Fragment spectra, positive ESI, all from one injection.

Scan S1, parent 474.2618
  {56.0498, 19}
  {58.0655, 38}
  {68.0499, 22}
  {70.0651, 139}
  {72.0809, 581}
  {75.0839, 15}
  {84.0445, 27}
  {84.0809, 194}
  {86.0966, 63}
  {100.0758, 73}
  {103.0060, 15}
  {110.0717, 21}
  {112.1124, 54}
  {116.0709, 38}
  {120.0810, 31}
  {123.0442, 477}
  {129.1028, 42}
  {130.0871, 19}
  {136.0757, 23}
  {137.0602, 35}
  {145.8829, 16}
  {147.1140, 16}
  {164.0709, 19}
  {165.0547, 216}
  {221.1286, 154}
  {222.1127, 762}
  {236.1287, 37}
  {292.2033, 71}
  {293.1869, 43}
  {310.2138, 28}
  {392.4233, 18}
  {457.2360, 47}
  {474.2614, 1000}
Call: [M+H]+ of C25H35N3O6; a weak lead is NCCCCN(CCCNC(=O)CCc1ccc(O)c(O)c1)C(=O)CCc1ccc(O)c(O)c1 or something close to it. Class: Phenols. RT 3.5 min.
Chance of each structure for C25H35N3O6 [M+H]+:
  0.31 NCCCCN(CCCNC(=O)CCc1ccc(O)c(O)c1)C(=O)CCc1ccc(O)c(O)c1
  0.14 Di-dihydrocaffeoyl spermidine, O=C(CCc1ccc(O)c(O)c1)NCCCCNCCCNC(=O)CCc1ccc(O)c(O)c1
  0.07 NCCCN(CCCCNC(=O)CCc1ccc(O)c(O)c1)C(=O)CCc1ccc(O)c(O)c1
  0.06 NCCCNCCCCN(C(=O)CCc1ccc(O)c(O)c1)C(=O)CCc1ccc(O)c(O)c1
  0.42 none of these
Assigned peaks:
  m/z 474.2614 precursor
  m/z 457.2360 C25H33N2O6+ (loss of NH3)
  m/z 293.1869 C16H25N2O3+
  m/z 292.2033 C16H26N3O2+
  m/z 236.1287 C13H18NO3+
  m/z 222.1127 C12H16NO3+
  m/z 221.1286 C12H17N2O2+
  m/z 165.0547 C9H9O3+
  m/z 137.0602 C8H9O2+
  m/z 129.1028 C6H13N2O+
  m/z 123.0442 C7H7O2+
  m/z 120.0810 C8H10N+
  m/z 116.0709 C5H10NO2+
  m/z 112.1124 C7H14N+
  m/z 100.0758 C5H10NO+
  m/z 86.0966 C5H12N+
  m/z 84.0809 C5H10N+
  m/z 72.0809 C4H10N+
  m/z 70.0651 C4H8N+
  m/z 58.0655 C3H8N+

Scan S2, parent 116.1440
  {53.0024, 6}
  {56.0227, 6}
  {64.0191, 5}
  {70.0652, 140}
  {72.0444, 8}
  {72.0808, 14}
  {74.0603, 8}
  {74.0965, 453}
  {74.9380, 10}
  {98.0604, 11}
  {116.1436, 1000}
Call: Likely formula C7H17N ([M+H]+, ion C7H18N+). RT 3.5 min.
Assigned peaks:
  m/z 116.1436 precursor
  m/z 74.0965 C4H12N+ (loss of C3H6)

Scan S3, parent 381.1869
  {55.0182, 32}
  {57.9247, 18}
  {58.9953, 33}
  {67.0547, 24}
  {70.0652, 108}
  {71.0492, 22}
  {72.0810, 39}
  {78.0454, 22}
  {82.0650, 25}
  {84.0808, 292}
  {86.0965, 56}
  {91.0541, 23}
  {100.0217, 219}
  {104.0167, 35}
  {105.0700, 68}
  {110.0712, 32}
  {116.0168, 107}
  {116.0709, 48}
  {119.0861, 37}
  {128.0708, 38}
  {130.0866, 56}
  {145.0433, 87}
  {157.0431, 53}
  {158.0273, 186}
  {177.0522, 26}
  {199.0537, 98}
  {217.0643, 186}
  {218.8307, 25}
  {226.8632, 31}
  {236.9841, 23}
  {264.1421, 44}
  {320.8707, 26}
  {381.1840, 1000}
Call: By mass alone: 130.0866 C6H12NO2+, 119.0861 C9H11+, 116.0709 C5H10NO2+, 110.0712 C5H8N3+, 105.0700 C8H9+, 91.0541 C7H7+, 86.0965 C5H12N+, 84.0808 C5H10N+, 82.0650 C5H8N+, 72.0810 C4H10N+, 70.0652 C4H8N+, 67.0547 C5H7+, 55.0182 C3H3O+. Commonly read as 86.0965 (leucine or isoleucine immonium), 84.0808 (lysine or pipecolate immonium), 70.0652 (proline immonium), though other structures fit. Formula: undetermined. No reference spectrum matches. RT 3.5 min.

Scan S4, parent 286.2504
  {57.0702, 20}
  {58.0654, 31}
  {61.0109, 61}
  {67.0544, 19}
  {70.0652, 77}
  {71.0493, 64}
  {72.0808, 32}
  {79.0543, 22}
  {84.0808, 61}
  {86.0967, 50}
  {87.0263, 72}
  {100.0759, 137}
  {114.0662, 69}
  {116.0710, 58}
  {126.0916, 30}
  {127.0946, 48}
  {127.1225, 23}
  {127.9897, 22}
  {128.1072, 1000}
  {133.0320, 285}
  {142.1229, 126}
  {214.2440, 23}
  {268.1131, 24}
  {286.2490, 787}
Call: By mass alone: 142.1229 C8H16NO+, 116.0710 C5H10NO2+, 114.0662 C4H8N3O+, 100.0759 C5H10NO+, 86.0967 C5H12N+, 84.0808 C5H10N+, 70.0652 C4H8N+. Formula: undetermined. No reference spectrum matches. RT 3.5 min.

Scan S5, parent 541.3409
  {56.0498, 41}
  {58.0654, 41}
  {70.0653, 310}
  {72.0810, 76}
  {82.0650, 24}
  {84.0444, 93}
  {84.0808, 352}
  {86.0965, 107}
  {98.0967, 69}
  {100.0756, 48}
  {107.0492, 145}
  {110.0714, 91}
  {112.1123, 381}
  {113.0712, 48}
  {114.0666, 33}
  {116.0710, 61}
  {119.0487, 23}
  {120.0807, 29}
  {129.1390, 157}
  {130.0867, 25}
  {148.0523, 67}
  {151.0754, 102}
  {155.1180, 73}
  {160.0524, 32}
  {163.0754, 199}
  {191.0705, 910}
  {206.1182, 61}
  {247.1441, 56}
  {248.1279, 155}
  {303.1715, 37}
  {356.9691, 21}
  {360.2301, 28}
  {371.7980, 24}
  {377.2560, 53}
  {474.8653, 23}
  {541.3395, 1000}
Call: Likely formula C30H44N4O5 ([M+H]+, ion C30H45N4O5+). RT 3.5 min.
Chance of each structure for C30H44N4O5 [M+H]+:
  0.06 COc1ccc(C=CC(=O)NCCCNCCCCNCCCNC(=O)CCc2ccc(O)cc2)cc1OC (in silico)
  0.04 COc1ccc(C=CC(=O)NCCCNCCCCN(CCCN)C(=O)CCc2ccc(O)cc2)cc1OC (in silico)
  0.90 none of these
Assigned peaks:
  m/z 541.3395 precursor
  m/z 377.2560 C20H33N4O3+
  m/z 303.1715 C17H23N2O3+
  m/z 248.1279 C14H18NO3+
  m/z 247.1441 C14H19N2O2+
  m/z 206.1182 C12H16NO2+
  m/z 191.0705 C11H11O3+
  m/z 163.0754 C10H11O2+
  m/z 155.1180 C8H15N2O+
  m/z 151.0754 C9H11O2+
  m/z 129.1390 C7H17N2+
  m/z 116.0710 C5H10NO2+
  m/z 113.0712 C5H9N2O+
  m/z 112.1123 C7H14N+
  m/z 110.0714 C5H8N3+
  m/z 107.0492 C7H7O+
  m/z 100.0756 C5H10NO+
  m/z 98.0967 C6H12N+
  m/z 86.0965 C5H12N+
  m/z 84.0808 C5H10N+
  m/z 84.0444 C4H6NO+
  m/z 72.0810 C4H10N+
  m/z 70.0653 C4H8N+
  m/z 58.0654 C3H8N+
  m/z 56.0498 C3H6N+

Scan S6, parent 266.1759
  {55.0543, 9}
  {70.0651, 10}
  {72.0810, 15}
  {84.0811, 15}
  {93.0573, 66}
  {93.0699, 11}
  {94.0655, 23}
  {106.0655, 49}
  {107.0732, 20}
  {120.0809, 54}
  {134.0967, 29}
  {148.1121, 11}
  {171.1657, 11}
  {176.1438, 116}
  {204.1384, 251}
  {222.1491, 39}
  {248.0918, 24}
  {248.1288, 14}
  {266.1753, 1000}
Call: Likely formula C15H23NO3 ([M+H]+, ion C15H24NO3+). RT 3.5 min.
Assigned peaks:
  m/z 266.1753 precursor
  m/z 222.1491 C13H20NO2+ (loss of C2H4O)
  m/z 204.1384 C13H18NO+ (loss of C2H6O2)
  m/z 176.1438 C12H18N+ (loss of C3H6O3)
  m/z 148.1121 C10H14N+
  m/z 134.0967 C9H12N+
  m/z 120.0809 C8H10N+
  m/z 106.0655 C7H8N+
  m/z 94.0655 C6H8N+
  m/z 93.0699 C7H9+
  m/z 93.0573 C6H7N+•
  m/z 84.0811 C5H10N+
  m/z 72.0810 C4H10N+
  m/z 70.0651 C4H8N+

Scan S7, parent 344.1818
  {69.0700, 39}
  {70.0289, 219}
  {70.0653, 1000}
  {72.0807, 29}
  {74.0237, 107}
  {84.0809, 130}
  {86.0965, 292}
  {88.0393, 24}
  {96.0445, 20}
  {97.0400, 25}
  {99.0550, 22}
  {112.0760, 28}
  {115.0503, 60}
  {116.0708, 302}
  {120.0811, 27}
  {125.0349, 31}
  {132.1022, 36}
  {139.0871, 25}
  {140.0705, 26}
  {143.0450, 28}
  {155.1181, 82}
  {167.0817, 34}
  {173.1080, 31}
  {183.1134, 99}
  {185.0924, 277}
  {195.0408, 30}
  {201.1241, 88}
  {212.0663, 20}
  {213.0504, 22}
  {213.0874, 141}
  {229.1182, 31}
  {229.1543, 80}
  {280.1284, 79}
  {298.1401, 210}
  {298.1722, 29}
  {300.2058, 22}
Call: [M+H]+ of C15H25N3O6; a weak lead is Asp-Pro-Ile, CCC(C)C(NC(=O)C1CCCN1C(=O)C(N)CC(=O)O)C(=O)O or something close to it. RT 3.5 min.
Chance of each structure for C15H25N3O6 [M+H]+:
  0.25 Asp-Pro-Ile, CCC(C)C(NC(=O)C1CCCN1C(=O)C(N)CC(=O)O)C(=O)O
  0.05 Asp-Pro-Leu, CC(C)CC(NC(=O)C1CCCN1C(=O)C(N)CC(=O)O)C(=O)O
  0.04 Asp-Ile-Pro, CCC(C)C(NC(=O)C(N)CC(=O)O)C(=O)N1CCCC1C(=O)O
  0.03 Pro-Asp-Ile, CCC(C)C(NC(=O)C(CC(=O)O)NC(=O)C1CCCN1)C(=O)O
  0.63 none of these
Assigned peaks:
  m/z 298.1401 C13H20N3O5+ (loss of C2H6O)
  m/z 280.1284 C13H18N3O4+ (loss of C2H8O2)
  m/z 229.1543 C11H21N2O3+
  m/z 213.0874 C9H13N2O4+
  m/z 201.1241 C9H17N2O3+
  m/z 185.0924 C8H13N2O3+
  m/z 183.1134 C9H15N2O2+
  m/z 155.1181 C8H15N2O+
  m/z 116.0708 C5H10NO2+
  m/z 115.0503 C4H7N2O2+
  m/z 86.0965 C5H12N+
  m/z 84.0809 C5H10N+
  m/z 74.0237 C2H4NO2+
  m/z 70.0653 C4H8N+
  m/z 70.0289 C3H4NO+

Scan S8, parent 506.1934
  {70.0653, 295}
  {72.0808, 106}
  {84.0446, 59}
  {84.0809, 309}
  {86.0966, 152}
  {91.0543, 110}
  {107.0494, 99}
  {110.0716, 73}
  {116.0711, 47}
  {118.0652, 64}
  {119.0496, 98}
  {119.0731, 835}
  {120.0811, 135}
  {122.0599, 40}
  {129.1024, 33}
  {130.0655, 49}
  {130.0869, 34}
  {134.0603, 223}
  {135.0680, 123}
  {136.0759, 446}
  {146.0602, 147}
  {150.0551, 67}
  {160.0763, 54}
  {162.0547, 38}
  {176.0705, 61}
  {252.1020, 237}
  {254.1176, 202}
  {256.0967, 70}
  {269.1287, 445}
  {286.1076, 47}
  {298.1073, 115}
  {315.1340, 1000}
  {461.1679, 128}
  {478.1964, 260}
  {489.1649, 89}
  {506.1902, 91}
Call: Likely formula C27H27N3O7 ([M+H]+, ion C27H28N3O7+). Class: Carboxylic acids and derivatives. RT 3.5 min.
Chance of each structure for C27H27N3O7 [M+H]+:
  0.12 NC1Cc2ccc(O)c(c2)Oc2ccc(cc2)CC(C(=O)O)NC(=O)C(Cc2ccc(O)cc2)NC1=O (in silico)
  0.88 none of these
Assigned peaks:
  m/z 506.1902 precursor
  m/z 489.1649 C27H25N2O7+ (loss of NH3)
  m/z 478.1964 C26H28N3O6+ (loss of CO)
  m/z 315.1340 C17H19N2O4+
  m/z 298.1073 C17H16NO4+
  m/z 286.1076 C16H16NO4+
  m/z 269.1287 C16H17N2O2+
  m/z 256.0967 C15H14NO3+
  m/z 254.1176 C16H16NO2+
  m/z 252.1020 C16H14NO2+
  m/z 176.0705 C10H10NO2+
  m/z 160.0763 C10H10NO+
  m/z 150.0551 C8H8NO2+
  m/z 146.0602 C9H8NO+
  m/z 136.0759 C8H10NO+
  m/z 135.0680 C8H9NO+•
  m/z 134.0603 C8H8NO+
  m/z 130.0655 C9H8N+
  m/z 122.0599 C7H8NO+
  m/z 120.0811 C8H10N+
  m/z 119.0731 C8H9N+•
  m/z 119.0496 C8H7O+
  m/z 118.0652 C8H8N+
  m/z 116.0711 C5H10NO2+
  m/z 110.0716 C5H8N3+
  m/z 107.0494 C7H7O+
  m/z 91.0543 C7H7+
  m/z 86.0966 C5H12N+
  m/z 84.0809 C5H10N+
  m/z 84.0446 C4H6NO+
  m/z 72.0808 C4H10N+
  m/z 70.0653 C4H8N+

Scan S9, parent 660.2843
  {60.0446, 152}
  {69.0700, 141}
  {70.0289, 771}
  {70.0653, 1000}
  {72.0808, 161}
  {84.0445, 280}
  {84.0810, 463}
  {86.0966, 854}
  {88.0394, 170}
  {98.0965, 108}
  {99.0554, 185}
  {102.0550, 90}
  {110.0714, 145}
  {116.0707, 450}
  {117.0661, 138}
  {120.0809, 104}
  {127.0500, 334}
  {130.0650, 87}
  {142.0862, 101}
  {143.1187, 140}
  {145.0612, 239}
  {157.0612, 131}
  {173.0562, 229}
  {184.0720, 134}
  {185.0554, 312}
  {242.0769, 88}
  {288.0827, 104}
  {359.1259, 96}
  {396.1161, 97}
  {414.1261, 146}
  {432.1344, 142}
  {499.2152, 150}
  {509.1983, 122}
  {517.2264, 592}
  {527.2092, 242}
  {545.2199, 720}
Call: Likely formula C26H41N7O13 ([M+H]+, ion C26H42N7O13+). RT 3.6 min.
Assigned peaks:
  m/z 545.2199 C21H33N6O11+
  m/z 527.2092 C21H31N6O10+
  m/z 242.0769 C9H12N3O5+
  m/z 185.0554 C7H9N2O4+
  m/z 184.0720 C7H10N3O3+
  m/z 173.0562 C6H9N2O4+
  m/z 157.0612 C6H9N2O3+
  m/z 145.0612 C5H9N2O3+
  m/z 143.1187 C7H15N2O+
  m/z 142.0862 C7H12NO2+
  m/z 130.0650 C9H8N+
  m/z 127.0500 C5H7N2O2+
  m/z 120.0809 C8H10N+
  m/z 117.0661 C4H9N2O2+
  m/z 116.0707 C5H10NO2+
  m/z 110.0714 C5H8N3+
  m/z 102.0550 C4H8NO2+
  m/z 99.0554 C4H7N2O+
  m/z 98.0965 C6H12N+
  m/z 88.0394 C3H6NO2+
  m/z 86.0966 C5H12N+
  m/z 84.0810 C5H10N+
  m/z 84.0445 C4H6NO+
  m/z 72.0808 C4H10N+
  m/z 70.0653 C4H8N+
  m/z 70.0289 C3H4NO+
  m/z 69.0700 C5H9+
  m/z 60.0446 C2H6NO+

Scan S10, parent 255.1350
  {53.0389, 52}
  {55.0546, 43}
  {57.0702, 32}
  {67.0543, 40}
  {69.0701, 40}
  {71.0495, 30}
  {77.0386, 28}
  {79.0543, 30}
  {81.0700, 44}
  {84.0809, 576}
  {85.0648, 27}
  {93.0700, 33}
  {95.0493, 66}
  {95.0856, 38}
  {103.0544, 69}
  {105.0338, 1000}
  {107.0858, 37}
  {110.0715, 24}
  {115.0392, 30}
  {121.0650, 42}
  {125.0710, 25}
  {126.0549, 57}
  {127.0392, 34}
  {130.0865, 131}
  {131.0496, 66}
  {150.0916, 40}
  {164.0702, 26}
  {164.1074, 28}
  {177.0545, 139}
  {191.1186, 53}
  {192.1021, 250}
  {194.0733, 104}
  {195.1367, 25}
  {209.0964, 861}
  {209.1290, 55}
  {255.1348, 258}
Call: Composition C12H19N2O4+; not identified further. Class: Carboxylic acids and derivatives. This scan alone may not settle the call. RT 3.6 min.
Chance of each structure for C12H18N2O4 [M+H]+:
  0.05 Pyridosine, Cc1cc(=O)c(O)cn1CCCCC(N)C(=O)O
  0.03 pyrraline, NC(CCCCn1c(C=O)ccc1CO)C(=O)O
  0.03 2-acetamido-6-(5-oxo-2H-pyrrol-1-yl)hexanoic acid, CC(=O)NC(CCCCN1CC=CC1=O)C(=O)O
  0.89 none of these
Assigned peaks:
  m/z 255.1348 precursor
  m/z 209.1290 C11H17N2O2+ (loss of CH2O2)
  m/z 192.1021 C11H14NO2+ (loss of CH5NO2)
  m/z 191.1186 C11H15N2O+ (loss of CH2O2 + H2O)
  m/z 177.0545 C10H9O3+ (loss of C2H10N2O)
  m/z 131.0496 C9H7O+
  m/z 130.0865 C6H12NO2+
  m/z 126.0549 C6H8NO2+
  m/z 121.0650 C8H9O+
  m/z 105.0338 C7H5O+
  m/z 103.0544 C8H7+
  m/z 95.0493 C6H7O+
  m/z 84.0809 C5H10N+
  m/z 81.0700 C6H9+
  m/z 67.0543 C5H7+
  m/z 55.0546 C4H7+
  m/z 53.0389 C4H5+

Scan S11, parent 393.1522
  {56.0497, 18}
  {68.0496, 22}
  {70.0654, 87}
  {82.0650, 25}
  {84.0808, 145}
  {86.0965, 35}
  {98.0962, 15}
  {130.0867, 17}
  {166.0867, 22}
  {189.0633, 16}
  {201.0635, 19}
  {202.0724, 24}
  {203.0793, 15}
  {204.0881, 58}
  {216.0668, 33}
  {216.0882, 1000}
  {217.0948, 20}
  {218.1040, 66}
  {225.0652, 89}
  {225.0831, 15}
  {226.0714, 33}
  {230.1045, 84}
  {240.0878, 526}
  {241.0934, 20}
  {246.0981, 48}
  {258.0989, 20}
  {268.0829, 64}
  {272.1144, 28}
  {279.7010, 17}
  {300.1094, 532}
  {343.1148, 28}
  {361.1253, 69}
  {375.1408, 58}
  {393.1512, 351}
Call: [M+H]+ of C16H20N6O6; best candidate, uncertain: COC(=O)NC(C(=O)OC)C(O)Cc1c(C)nc2n(C)c3nc[nH]c3c(=O)n12. Class: Carboxylic acids and derivatives. RT 3.6 min.
Chance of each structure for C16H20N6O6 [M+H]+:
  0.67 COC(=O)NC(C(=O)OC)C(O)Cc1c(C)nc2n(C)c3nc[nH]c3c(=O)n12
  0.33 none of these
Assigned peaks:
  m/z 393.1512 precursor
  m/z 375.1408 C16H19N6O5+ (loss of H2O)
  m/z 361.1253 C15H17N6O5+ (loss of CH4O)
  m/z 300.1094 C14H14N5O3+ (loss of C2H7NO3)
  m/z 230.1045 C11H12N5O+
  m/z 225.0652 C13H9N2O2+
  m/z 218.1040 C10H12N5O+
  m/z 216.0882 C10H10N5O+
  m/z 204.0881 C9H10N5O+
  m/z 84.0808 C5H10N+
  m/z 70.0654 C4H8N+

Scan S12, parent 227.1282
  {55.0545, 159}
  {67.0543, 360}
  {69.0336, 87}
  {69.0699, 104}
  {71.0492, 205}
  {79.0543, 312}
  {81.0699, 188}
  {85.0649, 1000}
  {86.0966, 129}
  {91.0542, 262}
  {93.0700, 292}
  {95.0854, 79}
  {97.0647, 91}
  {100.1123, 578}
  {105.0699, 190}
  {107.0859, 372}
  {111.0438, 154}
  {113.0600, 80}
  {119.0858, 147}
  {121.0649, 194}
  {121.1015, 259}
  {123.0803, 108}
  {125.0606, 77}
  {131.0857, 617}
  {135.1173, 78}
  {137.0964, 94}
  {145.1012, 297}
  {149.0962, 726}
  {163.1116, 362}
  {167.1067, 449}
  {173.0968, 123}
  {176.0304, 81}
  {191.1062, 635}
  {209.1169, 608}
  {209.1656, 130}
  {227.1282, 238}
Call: Precursor loses H2O to 209.1169, 2 H2O to 191.1062, C2H4O2 to 167.1067, CH2O2 + H2O to 163.1116. By mass alone: 137.0964 C9H13O+, 135.1173 C10H15+, 125.0606 C7H9O2+, 121.1015 C9H13+, 119.0858 C9H11+, 113.0600 C6H9O2+, 107.0859 C8H11+, 105.0699 C8H9+, 95.0854 C7H11+, 93.0700 C7H9+, 91.0542 C7H7+, 86.0966 C5H12N+, 81.0699 C6H9+, 79.0543 C6H7+, 69.0699 C5H9+, 67.0543 C5H7+, 55.0545 C4H7+. Commonly read as 91.0542 (benzyl or tropylium), though other structures fit. Formula: undetermined. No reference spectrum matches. RT 3.6 min.

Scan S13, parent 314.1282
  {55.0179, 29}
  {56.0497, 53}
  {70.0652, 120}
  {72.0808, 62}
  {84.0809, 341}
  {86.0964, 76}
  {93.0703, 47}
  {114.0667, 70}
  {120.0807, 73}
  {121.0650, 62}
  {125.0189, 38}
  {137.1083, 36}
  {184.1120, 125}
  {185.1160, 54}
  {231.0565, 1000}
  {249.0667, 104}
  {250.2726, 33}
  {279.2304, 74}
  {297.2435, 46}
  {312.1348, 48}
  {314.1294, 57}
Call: By mass alone: 121.0650 C8H9O+, 120.0807 C8H10N+, 86.0964 C5H12N+, 84.0809 C5H10N+, 72.0808 C4H10N+, 70.0652 C4H8N+, 56.0497 C3H6N+. Commonly read as 84.0809 (lysine or pipecolate immonium), though other structures fit. Formula: undetermined. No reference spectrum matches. RT 3.6 min.

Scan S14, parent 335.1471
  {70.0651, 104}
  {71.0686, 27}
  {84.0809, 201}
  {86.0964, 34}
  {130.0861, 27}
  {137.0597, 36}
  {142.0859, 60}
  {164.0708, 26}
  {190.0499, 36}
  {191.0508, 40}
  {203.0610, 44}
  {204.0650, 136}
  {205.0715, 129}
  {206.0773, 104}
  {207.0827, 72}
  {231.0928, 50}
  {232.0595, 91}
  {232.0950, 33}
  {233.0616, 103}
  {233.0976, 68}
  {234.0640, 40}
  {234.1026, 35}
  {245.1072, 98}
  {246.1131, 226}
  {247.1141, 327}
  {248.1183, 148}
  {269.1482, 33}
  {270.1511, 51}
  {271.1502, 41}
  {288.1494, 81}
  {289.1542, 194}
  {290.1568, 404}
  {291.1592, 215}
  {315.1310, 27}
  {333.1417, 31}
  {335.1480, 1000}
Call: By mass alone: 86.0964 C5H12N+, 84.0809 C5H10N+, 70.0651 C4H8N+. Commonly read as 84.0809 (lysine or pipecolate immonium), 70.0651 (proline immonium), though other structures fit. Formula: undetermined. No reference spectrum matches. RT 3.6 min.

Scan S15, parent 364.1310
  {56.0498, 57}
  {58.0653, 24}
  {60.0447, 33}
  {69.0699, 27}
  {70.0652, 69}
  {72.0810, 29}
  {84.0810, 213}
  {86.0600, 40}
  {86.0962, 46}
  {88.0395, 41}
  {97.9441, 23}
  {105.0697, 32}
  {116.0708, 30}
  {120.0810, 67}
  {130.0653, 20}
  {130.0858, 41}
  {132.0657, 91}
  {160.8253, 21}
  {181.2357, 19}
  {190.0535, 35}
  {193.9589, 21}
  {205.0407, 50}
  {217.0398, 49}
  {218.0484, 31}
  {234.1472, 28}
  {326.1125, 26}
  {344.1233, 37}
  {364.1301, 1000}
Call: Precursor loses HF to 344.1233. By mass alone: 132.0657 C5H10NO3+, 130.0653 C9H8N+, 120.0810 C8H10N+, 116.0708 C5H10NO2+, 105.0697 C8H9+, 88.0395 C3H6NO2+, 86.0962 C5H12N+, 86.0600 C4H8NO+, 84.0810 C5H10N+, 72.0810 C4H10N+, 70.0652 C4H8N+, 69.0699 C5H9+, 60.0447 C2H6NO+, 58.0653 C3H8N+, 56.0498 C3H6N+. Commonly read as 120.0810 (phenylalanine immonium), 86.0962 (leucine or isoleucine immonium), 84.0810 (lysine or pipecolate immonium), though other structures fit. Candidate ion formulas, none certain: C20H18N3O4+ 0.15. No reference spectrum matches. RT 3.7 min.

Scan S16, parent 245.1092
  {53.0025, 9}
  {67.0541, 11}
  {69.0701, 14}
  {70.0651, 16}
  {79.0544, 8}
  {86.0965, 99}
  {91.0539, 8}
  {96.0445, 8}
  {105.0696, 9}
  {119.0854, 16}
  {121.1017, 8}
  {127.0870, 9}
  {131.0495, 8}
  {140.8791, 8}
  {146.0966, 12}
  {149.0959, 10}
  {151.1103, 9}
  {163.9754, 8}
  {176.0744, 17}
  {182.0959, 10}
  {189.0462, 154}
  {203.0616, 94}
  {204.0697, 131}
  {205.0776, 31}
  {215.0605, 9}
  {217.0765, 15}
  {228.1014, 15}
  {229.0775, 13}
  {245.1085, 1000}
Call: Precursor loses C3H6 to 203.0616, C4H8 to 189.0462. By mass alone: 146.0966 C10H12N+, 119.0854 C9H11+, 105.0696 C8H9+, 91.0539 C7H7+, 86.0965 C5H12N+, 70.0651 C4H8N+, 67.0541 C5H7+. Commonly read as 86.0965 (leucine or isoleucine immonium), though other structures fit. Candidate ion formulas, none certain: C14H14FN2O+ 0.31. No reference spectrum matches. RT 3.7 min.

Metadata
Organism or sample type: Mus musculus
MS platform: Q Exactive
This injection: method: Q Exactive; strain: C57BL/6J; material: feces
Study: Hyperglycemic Gut Antibiotic Resilience
Tags: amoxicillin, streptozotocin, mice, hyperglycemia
